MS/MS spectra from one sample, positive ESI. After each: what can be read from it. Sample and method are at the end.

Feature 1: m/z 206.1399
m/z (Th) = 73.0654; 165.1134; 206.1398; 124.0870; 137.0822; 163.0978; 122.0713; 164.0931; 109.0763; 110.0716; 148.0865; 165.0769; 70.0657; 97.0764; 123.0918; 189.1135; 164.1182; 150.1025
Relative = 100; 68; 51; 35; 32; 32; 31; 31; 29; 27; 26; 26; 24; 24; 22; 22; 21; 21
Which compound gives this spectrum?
Best ion formula, uncertain: C10H16N5+. A better scan would help confirm this. RT = 7.5 min.
Peak assignments: m/z 70.0657 C4H8N+ | m/z 97.0764 C5H9N2+ | m/z 109.0763 C6H9N2+ | m/z 110.0716 C5H8N3+ | m/z 122.0713 C6H8N3+ | m/z 123.0918 C7H11N2+ | m/z 124.0870 C6H10N3+ | m/z 137.0822 C6H9N4+ | m/z 148.0865 C8H10N3+ | m/z 150.1025 C8H12N3+ | m/z 163.0978 C8H11N4+ | m/z 164.0931 C7H10N5+ | m/z 164.1182 C9H14N3+ | m/z 165.1134 C8H13N4+ | m/z 189.1135 C10H13N4+ | m/z 206.1398 C10H16N5+ (precursor)

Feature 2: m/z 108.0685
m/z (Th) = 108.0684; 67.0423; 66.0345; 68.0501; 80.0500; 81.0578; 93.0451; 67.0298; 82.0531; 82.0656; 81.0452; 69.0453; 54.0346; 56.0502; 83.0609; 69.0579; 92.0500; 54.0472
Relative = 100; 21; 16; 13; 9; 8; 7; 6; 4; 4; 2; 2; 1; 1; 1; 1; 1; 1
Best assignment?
Losses from the precursor: HCN to 81.0578. Fragments with one fitting formula: 93.0451 C5H5N2+, 81.0452 C4H5N2+. RT = 7.5 min

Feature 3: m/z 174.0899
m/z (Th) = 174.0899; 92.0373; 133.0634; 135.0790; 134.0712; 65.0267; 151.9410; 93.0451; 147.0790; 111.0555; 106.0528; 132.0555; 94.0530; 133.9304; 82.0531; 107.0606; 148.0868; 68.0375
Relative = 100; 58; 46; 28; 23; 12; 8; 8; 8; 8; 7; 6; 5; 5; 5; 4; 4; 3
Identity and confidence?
Losses from the precursor: HCN to 147.0790. Fragments with one fitting formula: 134.0712 C7H8N3+, 132.0555 C7H6N3+, 107.0606 C6H7N2+. RT = 7.5 min

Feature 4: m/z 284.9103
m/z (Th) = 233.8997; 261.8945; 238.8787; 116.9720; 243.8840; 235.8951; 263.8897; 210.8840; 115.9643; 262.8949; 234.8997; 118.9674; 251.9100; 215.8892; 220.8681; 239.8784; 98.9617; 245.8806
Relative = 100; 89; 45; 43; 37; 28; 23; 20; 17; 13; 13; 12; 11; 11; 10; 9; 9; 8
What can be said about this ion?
Likely inorganic or metal-containing ion. RT = 7.5 min

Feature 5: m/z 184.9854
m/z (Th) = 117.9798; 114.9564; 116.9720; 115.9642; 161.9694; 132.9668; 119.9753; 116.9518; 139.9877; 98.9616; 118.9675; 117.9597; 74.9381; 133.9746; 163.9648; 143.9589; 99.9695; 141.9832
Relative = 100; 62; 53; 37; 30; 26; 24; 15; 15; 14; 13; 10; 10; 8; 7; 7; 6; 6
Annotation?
Likely inorganic or metal-containing ion. A better scan would help confirm this. RT = 7.6 min

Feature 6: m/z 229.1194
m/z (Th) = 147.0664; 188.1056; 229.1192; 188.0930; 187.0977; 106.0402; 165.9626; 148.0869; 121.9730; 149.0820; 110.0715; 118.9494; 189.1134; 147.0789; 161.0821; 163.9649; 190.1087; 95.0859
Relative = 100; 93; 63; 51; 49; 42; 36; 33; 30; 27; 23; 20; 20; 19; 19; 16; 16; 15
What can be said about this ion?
Best ion formula, uncertain: C11H13N6+. The call may need more than this one scan. RT = 7.6 min.
Peak assignments: m/z 95.0859 C7H11+ | m/z 106.0402 C5H4N3+ | m/z 110.0715 C5H8N3+ | m/z 147.0664 C7H7N4+ | m/z 147.0789 C8H9N3+• | m/z 148.0869 C8H10N3+ | m/z 149.0820 C7H9N4+ | m/z 161.0821 C8H9N4+ | m/z 187.0977 C10H11N4+ | m/z 188.0930 C9H10N5+ | m/z 188.1056 C10H12N4+• | m/z 189.1134 C10H13N4+ | m/z 229.1192 C11H13N6+ (precursor)

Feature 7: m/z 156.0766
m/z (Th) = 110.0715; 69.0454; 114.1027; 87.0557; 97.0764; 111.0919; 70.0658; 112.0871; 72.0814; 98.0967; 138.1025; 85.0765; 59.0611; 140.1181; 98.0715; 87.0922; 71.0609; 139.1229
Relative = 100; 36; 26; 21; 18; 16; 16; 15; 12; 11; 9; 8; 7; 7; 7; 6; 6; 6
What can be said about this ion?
Tentatively histidine, NC(Cc1c[nH]cn1)C(=O)O (C6H9N3O2, [M+H]+). RT = 7.6 min.
Peak assignments: m/z 59.0611 C2H7N2+ | m/z 69.0454 C3H5N2+ | m/z 70.0658 C4H8N+ | m/z 71.0609 C3H7N2+ | m/z 72.0814 C4H10N+ | m/z 85.0765 C4H9N2+ | m/z 87.0557 C3H7N2O+ | m/z 97.0764 C5H9N2+ | m/z 98.0715 C4H8N3+ | m/z 110.0715 C5H8N3+ | m/z 112.0871 C5H10N3+
Ranked candidates for C6H9N3O2 [M+H]+: 63% histidine, NC(Cc1c[nH]cn1)C(=O)O | 37% other

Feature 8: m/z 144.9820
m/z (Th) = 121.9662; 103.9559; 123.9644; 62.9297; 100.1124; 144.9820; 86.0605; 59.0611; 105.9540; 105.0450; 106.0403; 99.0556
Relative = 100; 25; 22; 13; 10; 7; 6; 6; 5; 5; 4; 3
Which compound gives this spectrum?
Likely inorganic or metal-containing ion. RT = 7.6 min

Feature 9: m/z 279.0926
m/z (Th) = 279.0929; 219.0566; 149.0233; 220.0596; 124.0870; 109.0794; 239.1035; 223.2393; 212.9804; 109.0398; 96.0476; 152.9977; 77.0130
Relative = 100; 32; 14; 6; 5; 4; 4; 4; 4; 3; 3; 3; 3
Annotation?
The ion is C18H16OP+. A better scan would help confirm this. RT = 7.6 min

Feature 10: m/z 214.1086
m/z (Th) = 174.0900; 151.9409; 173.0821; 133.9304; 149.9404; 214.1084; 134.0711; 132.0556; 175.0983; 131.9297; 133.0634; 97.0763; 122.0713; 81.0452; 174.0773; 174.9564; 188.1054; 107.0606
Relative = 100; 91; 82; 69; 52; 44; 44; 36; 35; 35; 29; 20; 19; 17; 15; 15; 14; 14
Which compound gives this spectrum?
Best ion formula, uncertain: C11H12N5+. A better scan would help confirm this. RT = 7.6 min.
Peak assignments: m/z 81.0452 C4H5N2+ | m/z 97.0763 C5H9N2+ | m/z 107.0606 C6H7N2+ | m/z 122.0713 C6H8N3+ | m/z 132.0556 C7H6N3+ | m/z 133.0634 C7H7N3+• | m/z 134.0711 C7H8N3+ | m/z 173.0821 C9H9N4+ | m/z 174.0773 C8H8N5+ | m/z 174.0900 C9H10N4+• | m/z 175.0983 C9H11N4+ | m/z 188.1054 C10H12N4+• | m/z 214.1084 C11H12N5+ (precursor)

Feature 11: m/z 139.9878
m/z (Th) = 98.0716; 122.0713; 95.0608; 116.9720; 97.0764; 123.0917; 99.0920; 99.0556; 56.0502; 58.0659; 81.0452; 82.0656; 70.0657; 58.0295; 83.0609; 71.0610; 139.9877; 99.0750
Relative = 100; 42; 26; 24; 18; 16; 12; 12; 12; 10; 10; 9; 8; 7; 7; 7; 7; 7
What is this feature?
Likely inorganic or metal-containing ion. A better scan would help confirm this. RT = 7.6 min

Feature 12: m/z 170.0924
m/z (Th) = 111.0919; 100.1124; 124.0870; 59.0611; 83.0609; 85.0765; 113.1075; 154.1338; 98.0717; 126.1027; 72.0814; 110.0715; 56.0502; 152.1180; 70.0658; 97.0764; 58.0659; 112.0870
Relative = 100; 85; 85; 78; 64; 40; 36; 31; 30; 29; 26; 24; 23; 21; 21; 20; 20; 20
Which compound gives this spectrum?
C7H12N3O2+; most likely C7H11N3O2 as [M+H]+. No structure assigned. RT = 7.6 min.
Peak assignments: m/z 56.0502 C3H6N+ | m/z 58.0659 C3H8N+ | m/z 59.0611 C2H7N2+ | m/z 70.0658 C4H8N+ | m/z 72.0814 C4H10N+ | m/z 83.0609 C4H7N2+ | m/z 85.0765 C4H9N2+ | m/z 97.0764 C5H9N2+ | m/z 98.0717 C4H8N3+ | m/z 110.0715 C5H8N3+ | m/z 111.0919 C6H11N2+ | m/z 112.0870 C5H10N3+ | m/z 124.0870 C6H10N3+ | m/z 126.1027 C6H12N3+
Ranked candidates: 6% 1-Methyl-L-histidine, Cn1cnc(CC(N)C(=O)O)c1 as [M+H]+ | 6% 3-methylhistidine, C[n+]1c[nH]cc1CC(N)C(=O)O as [M+H]+ | 4% 2-(1H-imidazol-5-ylmethylamino)propanoic acid, CC(NCc1cnc[nH]1)C(=O)O as [M+H]+ | 84% other

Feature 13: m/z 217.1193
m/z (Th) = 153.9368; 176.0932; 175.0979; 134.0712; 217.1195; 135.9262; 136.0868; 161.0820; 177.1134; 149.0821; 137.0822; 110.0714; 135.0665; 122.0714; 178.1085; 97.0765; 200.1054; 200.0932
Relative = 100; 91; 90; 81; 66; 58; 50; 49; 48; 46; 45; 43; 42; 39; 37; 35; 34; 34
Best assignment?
Best ion formula, uncertain: C10H13N6+. A better scan would help confirm this. RT = 7.6 min.
Peak assignments: m/z 97.0765 C5H9N2+ | m/z 110.0714 C5H8N3+ | m/z 122.0714 C6H8N3+ | m/z 134.0712 C7H8N3+ | m/z 135.0665 C6H7N4+ | m/z 136.0868 C7H10N3+ | m/z 137.0822 C6H9N4+ | m/z 149.0821 C7H9N4+ | m/z 161.0820 C8H9N4+ | m/z 175.0979 C9H11N4+ | m/z 176.0932 C8H10N5+ | m/z 178.1085 C8H12N5+ | m/z 200.0932 C10H10N5+ | m/z 217.1195 C10H13N6+ (precursor)

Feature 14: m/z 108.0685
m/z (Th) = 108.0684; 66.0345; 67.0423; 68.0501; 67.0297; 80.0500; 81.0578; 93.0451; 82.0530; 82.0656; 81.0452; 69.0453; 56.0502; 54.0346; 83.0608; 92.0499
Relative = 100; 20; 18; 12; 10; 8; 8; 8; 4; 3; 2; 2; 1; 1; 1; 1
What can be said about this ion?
Losses from the precursor: HCN to 81.0578. Fragments with one fitting formula: 93.0451 C5H5N2+, 81.0452 C4H5N2+, 80.0500 C5H6N+. RT = 7.7 min

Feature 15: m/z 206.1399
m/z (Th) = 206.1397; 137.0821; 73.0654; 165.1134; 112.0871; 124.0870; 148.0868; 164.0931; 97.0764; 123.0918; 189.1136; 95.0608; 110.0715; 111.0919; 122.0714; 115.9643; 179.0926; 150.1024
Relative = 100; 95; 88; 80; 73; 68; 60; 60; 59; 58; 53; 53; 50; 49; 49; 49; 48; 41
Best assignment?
Best ion formula, uncertain: C10H16N5+. RT = 7.7 min.
Peak assignments: m/z 95.0608 C5H7N2+ | m/z 97.0764 C5H9N2+ | m/z 110.0715 C5H8N3+ | m/z 111.0919 C6H11N2+ | m/z 112.0871 C5H10N3+ | m/z 122.0714 C6H8N3+ | m/z 123.0918 C7H11N2+ | m/z 124.0870 C6H10N3+ | m/z 137.0821 C6H9N4+ | m/z 148.0868 C8H10N3+ | m/z 150.1024 C8H12N3+ | m/z 164.0931 C7H10N5+ | m/z 165.1134 C8H13N4+ | m/z 189.1136 C10H13N4+ | m/z 206.1397 C10H16N5+ (precursor)

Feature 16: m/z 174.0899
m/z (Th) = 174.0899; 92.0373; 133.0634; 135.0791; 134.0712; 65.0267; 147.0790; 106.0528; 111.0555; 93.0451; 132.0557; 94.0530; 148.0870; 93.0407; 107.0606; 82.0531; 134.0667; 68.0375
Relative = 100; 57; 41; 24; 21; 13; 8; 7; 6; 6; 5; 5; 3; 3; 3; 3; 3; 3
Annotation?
Losses from the precursor: HCN to 147.0790. Fragments with one fitting formula: 134.0712 C7H8N3+, 132.0557 C7H6N3+, 107.0606 C6H7N2+. RT = 7.7 min

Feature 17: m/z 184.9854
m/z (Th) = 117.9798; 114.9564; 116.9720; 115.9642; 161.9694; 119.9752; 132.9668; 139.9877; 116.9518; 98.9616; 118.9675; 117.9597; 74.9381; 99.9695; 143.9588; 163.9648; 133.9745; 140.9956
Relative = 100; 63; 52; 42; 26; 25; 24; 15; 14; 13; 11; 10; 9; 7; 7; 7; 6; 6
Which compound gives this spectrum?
Likely inorganic or metal-containing ion. RT = 7.7 min

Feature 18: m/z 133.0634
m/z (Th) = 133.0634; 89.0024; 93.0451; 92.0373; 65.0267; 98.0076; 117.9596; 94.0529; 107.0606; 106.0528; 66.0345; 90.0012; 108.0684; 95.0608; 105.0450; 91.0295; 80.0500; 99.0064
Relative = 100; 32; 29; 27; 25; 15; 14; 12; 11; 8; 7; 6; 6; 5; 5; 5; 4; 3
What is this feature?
Losses from the precursor: HCN to 106.0528. Fragments with one fitting formula: 105.0450 C6H5N2+, 95.0608 C5H7N2+, 93.0451 C5H5N2+, 91.0295 C5H3N2+. RT = 7.7 min

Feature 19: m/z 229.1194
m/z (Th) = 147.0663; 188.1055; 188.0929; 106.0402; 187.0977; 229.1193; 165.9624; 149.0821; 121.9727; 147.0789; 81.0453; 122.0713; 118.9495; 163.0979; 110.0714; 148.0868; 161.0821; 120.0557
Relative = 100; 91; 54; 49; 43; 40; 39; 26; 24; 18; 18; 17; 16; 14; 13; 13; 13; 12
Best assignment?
Best ion formula, uncertain: C11H13N6+. The call may need more than this one scan. RT = 7.7 min.
Peak assignments: m/z 81.0453 C4H5N2+ | m/z 106.0402 C5H4N3+ | m/z 110.0714 C5H8N3+ | m/z 120.0557 C6H6N3+ | m/z 122.0713 C6H8N3+ | m/z 147.0663 C7H7N4+ | m/z 147.0789 C8H9N3+• | m/z 148.0868 C8H10N3+ | m/z 149.0821 C7H9N4+ | m/z 161.0821 C8H9N4+ | m/z 163.0979 C8H11N4+ | m/z 187.0977 C10H11N4+ | m/z 188.0929 C9H10N5+ | m/z 188.1055 C10H12N4+• | m/z 229.1193 C11H13N6+ (precursor)

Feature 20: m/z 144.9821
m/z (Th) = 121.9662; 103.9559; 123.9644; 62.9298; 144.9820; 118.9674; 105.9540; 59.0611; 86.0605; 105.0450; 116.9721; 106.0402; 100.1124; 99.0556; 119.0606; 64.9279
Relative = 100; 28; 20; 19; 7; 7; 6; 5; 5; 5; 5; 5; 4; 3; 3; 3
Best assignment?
Likely inorganic or metal-containing ion. RT = 7.8 min

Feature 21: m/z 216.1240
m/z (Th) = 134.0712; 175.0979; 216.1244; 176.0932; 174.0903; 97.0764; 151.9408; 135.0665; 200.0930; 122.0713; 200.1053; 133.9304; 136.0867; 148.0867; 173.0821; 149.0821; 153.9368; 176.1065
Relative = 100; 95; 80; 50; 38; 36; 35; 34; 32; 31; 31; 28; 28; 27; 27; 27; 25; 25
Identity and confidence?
Best ion formula, uncertain: C11H14N5+. A better scan would help confirm this. RT = 7.8 min.
Peak assignments: m/z 97.0764 C5H9N2+ | m/z 122.0713 C6H8N3+ | m/z 134.0712 C7H8N3+ | m/z 135.0665 C6H7N4+ | m/z 136.0867 C7H10N3+ | m/z 148.0867 C8H10N3+ | m/z 149.0821 C7H9N4+ | m/z 173.0821 C9H9N4+ | m/z 174.0903 C9H10N4+• | m/z 175.0979 C9H11N4+ | m/z 176.0932 C8H10N5+ | m/z 176.1065 C9H12N4+• | m/z 200.0930 C10H10N5+ | m/z 200.1053 C11H12N4+• | m/z 216.1244 C11H14N5+ (precursor)

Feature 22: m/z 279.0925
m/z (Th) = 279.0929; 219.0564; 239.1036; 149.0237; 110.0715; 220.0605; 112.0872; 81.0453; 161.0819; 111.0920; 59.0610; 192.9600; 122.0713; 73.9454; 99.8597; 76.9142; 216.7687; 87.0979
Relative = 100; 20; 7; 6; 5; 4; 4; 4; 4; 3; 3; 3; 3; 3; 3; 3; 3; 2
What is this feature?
The ion is C18H16OP+. A better scan would help confirm this. RT = 7.8 min

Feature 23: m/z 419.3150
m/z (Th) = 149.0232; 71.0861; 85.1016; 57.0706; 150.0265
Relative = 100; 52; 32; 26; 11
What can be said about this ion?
Fragments with one fitting formula: 149.0232 C8H5O3+, 85.1016 C6H13+. RT = 7.8 min

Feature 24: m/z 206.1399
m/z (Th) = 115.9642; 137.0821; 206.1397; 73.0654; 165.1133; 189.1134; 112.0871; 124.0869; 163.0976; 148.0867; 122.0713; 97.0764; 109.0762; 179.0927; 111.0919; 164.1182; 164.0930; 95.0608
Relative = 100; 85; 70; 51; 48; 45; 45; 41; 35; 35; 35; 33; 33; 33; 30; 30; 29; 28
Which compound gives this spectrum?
Best ion formula, uncertain: C10H16N5+. RT = 7.9 min.
Peak assignments: m/z 95.0608 C5H7N2+ | m/z 97.0764 C5H9N2+ | m/z 109.0762 C6H9N2+ | m/z 111.0919 C6H11N2+ | m/z 112.0871 C5H10N3+ | m/z 122.0713 C6H8N3+ | m/z 124.0869 C6H10N3+ | m/z 137.0821 C6H9N4+ | m/z 148.0867 C8H10N3+ | m/z 163.0976 C8H11N4+ | m/z 164.0930 C7H10N5+ | m/z 164.1182 C9H14N3+ | m/z 165.1133 C8H13N4+ | m/z 189.1134 C10H13N4+ | m/z 206.1397 C10H16N5+ (precursor)

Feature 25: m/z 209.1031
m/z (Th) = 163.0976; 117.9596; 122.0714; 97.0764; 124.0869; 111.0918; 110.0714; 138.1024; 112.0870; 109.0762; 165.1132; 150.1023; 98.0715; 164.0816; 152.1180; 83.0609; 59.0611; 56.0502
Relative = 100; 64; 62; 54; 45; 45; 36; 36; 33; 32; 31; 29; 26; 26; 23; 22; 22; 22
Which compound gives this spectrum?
Best ion formula, uncertain: C9H13N4O2+. RT = 7.9 min.
Peak assignments: m/z 56.0502 C3H6N+ | m/z 59.0611 C2H7N2+ | m/z 83.0609 C4H7N2+ | m/z 97.0764 C5H9N2+ | m/z 98.0715 C4H8N3+ | m/z 109.0762 C6H9N2+ | m/z 110.0714 C5H8N3+ | m/z 111.0918 C6H11N2+ | m/z 112.0870 C5H10N3+ | m/z 122.0714 C6H8N3+ | m/z 124.0869 C6H10N3+ | m/z 138.1024 C7H12N3+ | m/z 150.1023 C8H12N3+ | m/z 163.0976 C8H11N4+ | m/z 164.0816 C8H10N3O+ | m/z 165.1132 C8H13N4+

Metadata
Species: Homo sapiens
Mass spectrometer: Q Exactive
Material: blood plasma
Study: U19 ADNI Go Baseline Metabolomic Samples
